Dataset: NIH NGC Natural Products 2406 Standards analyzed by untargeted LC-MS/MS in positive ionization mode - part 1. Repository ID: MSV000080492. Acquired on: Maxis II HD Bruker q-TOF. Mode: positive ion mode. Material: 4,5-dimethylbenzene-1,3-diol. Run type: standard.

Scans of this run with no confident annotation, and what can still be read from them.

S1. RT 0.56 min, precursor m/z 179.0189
101.004	100 [C2H6NaOS+]
110.013	7
119.016	10
125.973	7
131.994	4
140.013	20
143.984	5
148.041	9
158.980	6
159.009	31
ID: Ion formula probably C4H12NaO2S2+.

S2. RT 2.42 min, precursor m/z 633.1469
73.030	8 [C3H5O2+]
83.016	13
170.090	9
175.007	7 [C2H7O9+]
317.085	21
337.017	8
339.048	24
340.054	12
443.999	8
633.142	100 [C27H30NaO16+ (precursor)]
ID: Ion formula probably C27H30NaO16+.

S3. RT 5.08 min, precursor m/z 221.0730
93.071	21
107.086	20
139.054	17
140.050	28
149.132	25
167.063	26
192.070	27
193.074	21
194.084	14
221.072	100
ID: Tentatively Canthin-6-one, O=c1ccc2nccc3c4ccccc4n1c23 (C14H8N2O, [M+H]+).

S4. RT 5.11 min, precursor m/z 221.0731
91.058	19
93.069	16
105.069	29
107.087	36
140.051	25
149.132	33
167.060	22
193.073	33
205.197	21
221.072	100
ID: Ion formula probably C14H9N2O+. A better scan would help confirm this.

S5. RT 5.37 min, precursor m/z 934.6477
163.112	64 [C11H15O+]
219.174	100 [C15H23O+]
415.174	53
471.239	66 [C27H35O7+]
527.300	90 [C31H43O7+]
528.306	23
581.235	34 [C32H37O10+]
637.301	34 [C36H45O10+]
693.363	35 [C40H53O10+]
749.428	29 [C44H61O10+]
ID: Likely CC(C)(C)c1cc(CCC(=O)OCC(CO)(COC(=O)CCc2cc(C(C)(C)C)c(O)c(C(C)(C)C)c2)COC(=O)CCc2cc(C(C)(C)C)c(O)c(C(C)(C)C)c2)cc(C(C)(C)C)c1O (C56H84O10, [M+NH4]+).
Chance of each structure for C56H84O10 [M+NH4]+: 0.74 CC(C)(C)c1cc(CCC(=O)OCC(CO)(COC(=O)CCc2cc(C(C)(C)C)c(O)c(C(C)(C)C)c2)COC(=O)CCc2cc(C(C)(C)C)c(O)c(C(C)(C)C)c2)cc(C(C)(C)C)c1O | 0.26 other

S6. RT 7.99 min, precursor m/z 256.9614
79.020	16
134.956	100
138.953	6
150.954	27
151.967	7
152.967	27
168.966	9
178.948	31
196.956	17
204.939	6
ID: Reads as inorganic or metal-containing ion.
